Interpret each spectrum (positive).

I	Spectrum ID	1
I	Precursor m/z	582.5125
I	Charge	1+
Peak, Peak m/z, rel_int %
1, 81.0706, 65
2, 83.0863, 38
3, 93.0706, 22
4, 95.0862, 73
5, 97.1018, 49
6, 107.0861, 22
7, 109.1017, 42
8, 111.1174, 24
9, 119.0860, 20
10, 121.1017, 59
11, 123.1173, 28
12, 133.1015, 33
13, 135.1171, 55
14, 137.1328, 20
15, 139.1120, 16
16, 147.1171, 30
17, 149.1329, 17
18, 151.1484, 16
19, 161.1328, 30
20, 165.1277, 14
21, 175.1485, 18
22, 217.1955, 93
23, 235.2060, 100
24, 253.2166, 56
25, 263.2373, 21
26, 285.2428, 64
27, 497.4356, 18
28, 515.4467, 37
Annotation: Fragments with one fitting formula: 161.1328 C12H17+, 151.1484 C11H19+, 149.1329 C11H17+, 147.1171 C11H15+, 137.1328 C10H17+, 135.1171 C10H15+, 133.1015 C10H13+, 123.1173 C9H15+, 121.1017 C9H13+, 119.0860 C9H11+, 111.1174 C8H15+, 109.1017 C8H13+, 107.0861 C8H11+, 97.1018 C7H13+, 95.0862 C7H11+, 93.0706 C7H9+, 83.0863 C6H11+, 81.0706 C6H9+. Ranked ion formulas (unconfirmed): C35H68NO5+ 0.48. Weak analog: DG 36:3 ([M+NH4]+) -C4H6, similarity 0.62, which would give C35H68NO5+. RT = 683 s

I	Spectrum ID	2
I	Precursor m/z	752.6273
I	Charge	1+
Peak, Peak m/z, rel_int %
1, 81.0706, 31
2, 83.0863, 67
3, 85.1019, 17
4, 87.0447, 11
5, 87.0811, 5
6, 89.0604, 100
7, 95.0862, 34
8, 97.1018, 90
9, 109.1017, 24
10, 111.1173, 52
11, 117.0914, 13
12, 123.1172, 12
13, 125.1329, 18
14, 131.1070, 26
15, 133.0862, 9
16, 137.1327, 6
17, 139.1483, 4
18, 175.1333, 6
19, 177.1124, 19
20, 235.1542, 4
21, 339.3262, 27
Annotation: Fragments with one fitting formula: 137.1327 C10H17+, 131.1070 C7H15O2+, 125.1329 C9H17+, 123.1172 C9H15+, 117.0914 C6H13O2+, 111.1173 C8H15+, 109.1017 C8H13+, 97.1018 C7H13+, 95.0862 C7H11+, 89.0604 C4H9O2+, 87.0447 C4H7O2+, 85.1019 C6H13+, 83.0863 C6H11+, 81.0706 C6H9+. Ranked ion formulas (unconfirmed): C41H86NO10+ 0.11. RT = 682 s

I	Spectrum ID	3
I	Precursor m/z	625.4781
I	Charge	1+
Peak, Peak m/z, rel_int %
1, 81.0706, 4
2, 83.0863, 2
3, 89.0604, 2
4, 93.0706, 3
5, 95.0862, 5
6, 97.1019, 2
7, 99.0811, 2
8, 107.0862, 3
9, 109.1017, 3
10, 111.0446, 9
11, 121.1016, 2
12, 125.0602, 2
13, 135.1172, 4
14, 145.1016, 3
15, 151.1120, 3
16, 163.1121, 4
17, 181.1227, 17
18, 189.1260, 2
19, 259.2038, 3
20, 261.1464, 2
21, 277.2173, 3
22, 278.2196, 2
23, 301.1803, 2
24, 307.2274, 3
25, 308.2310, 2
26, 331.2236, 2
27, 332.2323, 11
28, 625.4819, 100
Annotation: Ion formula probably C38H66NaO5+. Another ion of the same compound would help confirm this. Confidence 0.64. RT = 682 s.
Peak assignments: 625.4819: precursor; 307.2274: C19H31O3+; 301.1803: C19H25O3+; 277.2173: C18H29O2+; 261.1464: C14H22NaO3+; 259.2038: C16H28NaO+; 189.1260: C11H18NaO+; 181.1227: C11H17O2+; 163.1121: C11H15O+; 151.1120: C10H15O+; 145.1016: C11H13+; 135.1172: C10H15+; 125.0602: C7H9O2+; 121.1016: C9H13+; 111.0446: C6H7O2+; 109.1017: C8H13+; 107.0862: C8H11+; 99.0811: C6H11O+; 97.1019: C7H13+; 95.0862: C7H11+; 93.0706: C7H9+; 83.0863: C6H11+; 81.0706: C6H9+

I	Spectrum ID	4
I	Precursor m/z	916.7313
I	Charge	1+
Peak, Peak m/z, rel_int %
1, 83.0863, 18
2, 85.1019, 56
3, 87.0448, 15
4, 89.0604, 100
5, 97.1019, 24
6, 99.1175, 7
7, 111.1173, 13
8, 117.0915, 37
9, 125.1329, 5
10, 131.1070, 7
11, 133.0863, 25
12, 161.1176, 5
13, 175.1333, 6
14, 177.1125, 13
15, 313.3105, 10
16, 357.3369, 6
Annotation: Fragments with one fitting formula: 133.0863 C6H13O3+, 131.1070 C7H15O2+, 125.1329 C9H17+, 117.0915 C6H13O2+, 111.1173 C8H15+, 99.1175 C7H15+, 97.1019 C7H13+, 89.0604 C4H9O2+, 87.0448 C4H7O2+, 85.1019 C6H13+, 83.0863 C6H11+. RT = 680 s

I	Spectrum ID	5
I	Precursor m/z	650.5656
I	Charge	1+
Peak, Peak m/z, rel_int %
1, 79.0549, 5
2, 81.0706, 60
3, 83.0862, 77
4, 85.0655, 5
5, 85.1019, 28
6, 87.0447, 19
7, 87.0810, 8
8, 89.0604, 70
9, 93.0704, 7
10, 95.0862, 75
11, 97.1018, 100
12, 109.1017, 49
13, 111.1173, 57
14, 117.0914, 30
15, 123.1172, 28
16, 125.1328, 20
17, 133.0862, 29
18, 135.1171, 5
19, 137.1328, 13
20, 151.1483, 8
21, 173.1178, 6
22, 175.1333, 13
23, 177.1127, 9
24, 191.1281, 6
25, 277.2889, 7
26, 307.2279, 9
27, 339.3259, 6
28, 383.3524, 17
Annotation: Fragments with one fitting formula: 173.1178 C9H17O3+, 151.1483 C11H19+, 137.1328 C10H17+, 135.1171 C10H15+, 125.1328 C9H17+, 123.1172 C9H15+, 117.0914 C6H13O2+, 111.1173 C8H15+, 109.1017 C8H13+, 97.1018 C7H13+, 95.0862 C7H11+, 93.0704 C7H9+, 89.0604 C4H9O2+, 87.0810 C5H11O+, 87.0447 C4H7O2+, 85.1019 C6H13+, 85.0655 C5H9O+, 83.0862 C6H11+, 81.0706 C6H9+, 79.0549 C6H7+. RT = 676 s

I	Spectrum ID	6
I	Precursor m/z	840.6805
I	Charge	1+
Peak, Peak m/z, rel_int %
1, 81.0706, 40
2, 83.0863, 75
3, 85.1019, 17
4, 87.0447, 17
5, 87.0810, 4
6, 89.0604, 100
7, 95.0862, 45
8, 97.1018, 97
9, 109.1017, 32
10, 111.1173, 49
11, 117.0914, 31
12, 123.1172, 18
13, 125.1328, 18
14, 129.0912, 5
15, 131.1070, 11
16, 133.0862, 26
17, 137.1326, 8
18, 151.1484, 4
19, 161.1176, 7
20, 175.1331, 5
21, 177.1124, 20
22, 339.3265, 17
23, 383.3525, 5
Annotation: Ion formula probably C45H94NO12+. Another ion of the same compound would help confirm this. Confidence 0.60. RT = 676 s.
Peak assignments: 383.3525: C24H47O3+; 339.3265: C22H43O2+; 175.1331: C9H19O3+; 161.1176: C8H17O3+; 151.1484: C11H19+; 137.1326: C10H17+; 131.1070: C7H15O2+; 129.0912: C7H13O2+; 125.1328: C9H17+; 123.1172: C9H15+; 117.0914: C6H13O2+; 111.1173: C8H15+; 109.1017: C8H13+; 97.1018: C7H13+; 95.0862: C7H11+; 87.0810: C5H11O+; 87.0447: C4H7O2+; 85.1019: C6H13+; 83.0863: C6H11+; 81.0706: C6H9+

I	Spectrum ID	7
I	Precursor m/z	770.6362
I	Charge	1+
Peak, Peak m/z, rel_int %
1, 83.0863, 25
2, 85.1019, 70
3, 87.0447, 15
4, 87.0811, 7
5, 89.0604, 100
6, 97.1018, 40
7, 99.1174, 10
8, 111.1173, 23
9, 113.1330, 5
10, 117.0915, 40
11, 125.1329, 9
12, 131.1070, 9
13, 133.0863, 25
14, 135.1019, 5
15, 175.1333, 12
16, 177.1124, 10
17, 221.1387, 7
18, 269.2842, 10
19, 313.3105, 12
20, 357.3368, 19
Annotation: Ion formula probably C41H88NO11+. Confidence 0.57. RT = 677 s.
Peak assignments: 357.3368: C22H45O3+; 313.3105: C20H41O2+; 269.2842: C18H37O+; 175.1333: C9H19O3+; 135.1019: C6H15O3+; 131.1070: C7H15O2+; 125.1329: C9H17+; 117.0915: C6H13O2+; 113.1330: C8H17+; 111.1173: C8H15+; 99.1174: C7H15+; 97.1018: C7H13+; 87.0811: C5H11O+; 87.0447: C4H7O2+; 85.1019: C6H13+; 83.0863: C6H11+

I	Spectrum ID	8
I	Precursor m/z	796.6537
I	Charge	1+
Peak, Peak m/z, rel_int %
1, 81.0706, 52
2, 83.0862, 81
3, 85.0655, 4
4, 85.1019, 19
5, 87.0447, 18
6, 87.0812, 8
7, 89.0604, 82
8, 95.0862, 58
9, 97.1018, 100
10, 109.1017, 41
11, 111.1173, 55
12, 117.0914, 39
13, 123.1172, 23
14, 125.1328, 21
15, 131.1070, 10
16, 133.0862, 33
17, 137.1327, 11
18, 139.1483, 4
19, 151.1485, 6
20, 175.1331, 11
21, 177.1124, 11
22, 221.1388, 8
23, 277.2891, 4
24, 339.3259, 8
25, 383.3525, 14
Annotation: Ion formula probably C43H90NO11+. Another ion of the same compound would help confirm this. Confidence 0.64. RT = 679 s.
Peak assignments: 383.3525: C24H47O3+; 339.3259: C22H43O2+; 277.2891: C20H37+; 175.1331: C9H19O3+; 151.1485: C11H19+; 139.1483: C10H19+; 137.1327: C10H17+; 131.1070: C7H15O2+; 125.1328: C9H17+; 123.1172: C9H15+; 117.0914: C6H13O2+; 111.1173: C8H15+; 109.1017: C8H13+; 97.1018: C7H13+; 95.0862: C7H11+; 87.0812: C5H11O+; 87.0447: C4H7O2+; 85.1019: C6H13+; 85.0655: C5H9O+; 83.0862: C6H11+; 81.0706: C6H9+

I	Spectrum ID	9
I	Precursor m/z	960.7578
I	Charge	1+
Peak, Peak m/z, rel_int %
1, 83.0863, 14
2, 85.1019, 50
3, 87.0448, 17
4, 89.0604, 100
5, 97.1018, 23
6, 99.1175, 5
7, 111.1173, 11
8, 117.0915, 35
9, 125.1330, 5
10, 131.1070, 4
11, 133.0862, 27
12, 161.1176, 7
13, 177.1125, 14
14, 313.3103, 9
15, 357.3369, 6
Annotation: Ion formula probably C50H106NO15+. Confidence 0.56. RT = 680 s.
Peak assignments: 357.3369: C22H45O3+; 313.3103: C20H41O2+; 177.1125: C8H17O4+; 161.1176: C8H17O3+; 133.0862: C6H13O3+; 131.1070: C7H15O2+; 125.1330: C9H17+; 117.0915: C6H13O2+; 111.1173: C8H15+; 99.1175: C7H15+; 97.1018: C7H13+; 89.0604: C4H9O2+; 87.0448: C4H7O2+; 85.1019: C6H13+; 83.0863: C6H11+

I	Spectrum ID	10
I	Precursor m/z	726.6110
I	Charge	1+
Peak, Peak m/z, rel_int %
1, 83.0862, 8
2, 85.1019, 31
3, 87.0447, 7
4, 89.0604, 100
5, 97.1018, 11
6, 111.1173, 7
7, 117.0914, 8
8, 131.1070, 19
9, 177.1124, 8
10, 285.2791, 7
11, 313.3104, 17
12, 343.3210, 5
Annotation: Fragments with one fitting formula: 131.1070 C7H15O2+, 117.0914 C6H13O2+, 111.1173 C8H15+, 97.1018 C7H13+, 89.0604 C4H9O2+, 87.0447 C4H7O2+, 85.1019 C6H13+, 83.0862 C6H11+. RT = 679 s

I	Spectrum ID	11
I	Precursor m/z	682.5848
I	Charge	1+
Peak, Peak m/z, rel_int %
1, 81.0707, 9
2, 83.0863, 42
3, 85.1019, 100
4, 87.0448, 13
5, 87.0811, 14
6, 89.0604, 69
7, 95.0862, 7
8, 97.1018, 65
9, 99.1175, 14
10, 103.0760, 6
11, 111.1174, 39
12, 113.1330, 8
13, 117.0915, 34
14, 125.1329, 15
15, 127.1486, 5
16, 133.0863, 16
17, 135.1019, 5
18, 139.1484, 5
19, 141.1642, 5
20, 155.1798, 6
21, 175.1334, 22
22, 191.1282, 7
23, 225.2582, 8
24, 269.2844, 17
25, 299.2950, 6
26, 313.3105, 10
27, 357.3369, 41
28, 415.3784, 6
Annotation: Ion formula probably C37H80NO9+. Confidence 0.56. RT = 682 s.
Peak assignments: 357.3369: C22H45O3+; 313.3105: C20H41O2+; 299.2950: C19H39O2+; 269.2844: C18H37O+; 225.2582: C16H33+; 191.1282: C9H19O4+; 175.1334: C9H19O3+; 155.1798: C11H23+; 141.1642: C10H21+; 139.1484: C10H19+; 135.1019: C6H15O3+; 127.1486: C9H19+; 125.1329: C9H17+; 117.0915: C6H13O2+; 113.1330: C8H17+; 111.1174: C8H15+; 103.0760: C5H11O2+; 99.1175: C7H15+; 97.1018: C7H13+; 95.0862: C7H11+; 87.0811: C5H11O+; 87.0448: C4H7O2+; 85.1019: C6H13+; 83.0863: C6H11+; 81.0707: C6H9+

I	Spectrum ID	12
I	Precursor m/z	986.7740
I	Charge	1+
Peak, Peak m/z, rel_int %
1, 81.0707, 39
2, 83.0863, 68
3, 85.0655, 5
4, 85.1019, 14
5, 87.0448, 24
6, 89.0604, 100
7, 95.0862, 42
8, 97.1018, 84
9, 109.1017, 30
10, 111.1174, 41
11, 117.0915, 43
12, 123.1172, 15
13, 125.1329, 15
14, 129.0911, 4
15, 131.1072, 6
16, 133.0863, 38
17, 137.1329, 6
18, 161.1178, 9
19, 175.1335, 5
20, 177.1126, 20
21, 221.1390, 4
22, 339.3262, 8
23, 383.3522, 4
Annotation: Fragments with one fitting formula: 161.1178 C8H17O3+, 137.1329 C10H17+, 133.0863 C6H13O3+, 131.1072 C7H15O2+, 125.1329 C9H17+, 123.1172 C9H15+, 117.0915 C6H13O2+, 111.1174 C8H15+, 109.1017 C8H13+, 97.1018 C7H13+, 95.0862 C7H11+, 89.0604 C4H9O2+, 87.0448 C4H7O2+, 85.1019 C6H13+, 85.0655 C5H9O+, 83.0863 C6H11+, 81.0707 C6H9+. RT = 681 s

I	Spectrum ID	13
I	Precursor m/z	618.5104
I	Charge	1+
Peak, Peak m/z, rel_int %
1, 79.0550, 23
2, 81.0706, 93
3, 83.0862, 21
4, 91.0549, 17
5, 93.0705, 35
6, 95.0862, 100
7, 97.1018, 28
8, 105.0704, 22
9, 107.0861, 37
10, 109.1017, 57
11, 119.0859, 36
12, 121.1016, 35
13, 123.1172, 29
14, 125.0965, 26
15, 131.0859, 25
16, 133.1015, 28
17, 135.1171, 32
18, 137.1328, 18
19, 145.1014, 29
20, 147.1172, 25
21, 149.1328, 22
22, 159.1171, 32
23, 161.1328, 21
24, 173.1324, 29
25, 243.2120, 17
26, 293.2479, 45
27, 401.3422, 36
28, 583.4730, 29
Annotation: Ion formula probably C38H68NO5+. Confidence 0.56. RT = 680 s.
Peak assignments: 583.4730: C38H63O4+ (H2O + NH3 lost); 401.3422: C27H45O2+; 293.2479: C19H33O2+; 243.2120: C18H27+; 173.1324: C13H17+; 161.1328: C12H17+; 159.1171: C12H15+; 149.1328: C11H17+; 147.1172: C11H15+; 145.1014: C11H13+; 137.1328: C10H17+; 135.1171: C10H15+; 133.1015: C10H13+; 131.0859: C10H11+; 125.0965: C8H13O+; 123.1172: C9H15+; 121.1016: C9H13+; 119.0859: C9H11+; 109.1017: C8H13+; 107.0861: C8H11+; 105.0704: C8H9+; 97.1018: C7H13+; 95.0862: C7H11+; 93.0705: C7H9+; 91.0549: C7H7+; 83.0862: C6H11+; 81.0706: C6H9+; 79.0550: C6H7+

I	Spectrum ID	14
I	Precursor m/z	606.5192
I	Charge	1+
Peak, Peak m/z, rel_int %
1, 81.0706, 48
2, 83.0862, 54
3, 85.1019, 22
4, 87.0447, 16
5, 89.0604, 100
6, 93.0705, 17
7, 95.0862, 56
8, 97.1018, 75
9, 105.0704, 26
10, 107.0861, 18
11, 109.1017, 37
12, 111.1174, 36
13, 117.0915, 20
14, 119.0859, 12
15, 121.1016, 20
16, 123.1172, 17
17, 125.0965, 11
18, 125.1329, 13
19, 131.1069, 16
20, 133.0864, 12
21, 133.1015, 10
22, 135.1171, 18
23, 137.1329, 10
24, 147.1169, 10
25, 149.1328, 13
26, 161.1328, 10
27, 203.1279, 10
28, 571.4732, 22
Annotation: Fragments with one fitting formula: 161.1328 C12H17+, 149.1328 C11H17+, 147.1169 C11H15+, 137.1329 C10H17+, 135.1171 C10H15+, 133.1015 C10H13+, 133.0864 C6H13O3+, 125.1329 C9H17+, 125.0965 C8H13O+, 123.1172 C9H15+, 121.1016 C9H13+, 119.0859 C9H11+, 117.0915 C6H13O2+, 111.1174 C8H15+, 109.1017 C8H13+, 107.0861 C8H11+, 105.0704 C8H9+, 97.1018 C7H13+, 95.0862 C7H11+, 93.0705 C7H9+, 89.0604 C4H9O2+, 87.0447 C4H7O2+, 85.1019 C6H13+, 83.0862 C6H11+, 81.0706 C6H9+. RT = 678 s

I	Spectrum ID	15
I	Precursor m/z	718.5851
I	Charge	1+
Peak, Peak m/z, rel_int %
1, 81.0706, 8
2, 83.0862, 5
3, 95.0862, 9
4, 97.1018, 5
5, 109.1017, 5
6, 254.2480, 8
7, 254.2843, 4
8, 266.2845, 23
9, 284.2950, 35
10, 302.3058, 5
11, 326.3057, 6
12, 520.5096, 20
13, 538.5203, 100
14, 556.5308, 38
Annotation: A weak lead: HexCer 34:0;O3, C40H79NO9, [M+H]+. Confidence 0.60. RT = 678 s.
Peak assignments: 556.5308: C34H70NO4+ (C6H10O5 lost); 538.5203: C34H68NO3+ (C6H12O6 lost); 520.5096: C34H66NO2+ (C6H14O7 lost); 326.3057: C20H40NO2+; 302.3058: C18H40NO2+; 284.2950: C18H38NO+; 266.2845: C18H36N+; 254.2843: C17H36N+; 254.2480: C16H32NO+; 109.1017: C8H13+; 97.1018: C7H13+; 95.0862: C7H11+; 83.0862: C6H11+; 81.0706: C6H9+

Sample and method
Organism or sample type: Mus musculus
Acquired on: Q Exactive
Study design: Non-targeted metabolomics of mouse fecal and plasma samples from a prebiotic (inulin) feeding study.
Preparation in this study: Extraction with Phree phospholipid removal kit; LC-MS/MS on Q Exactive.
Extract: Phree phospholipid removal kit
Material: feces
Treatment: inulin prebiotic
Study: Plasma and Fecal Samples
Tags: metabolomics, plasma
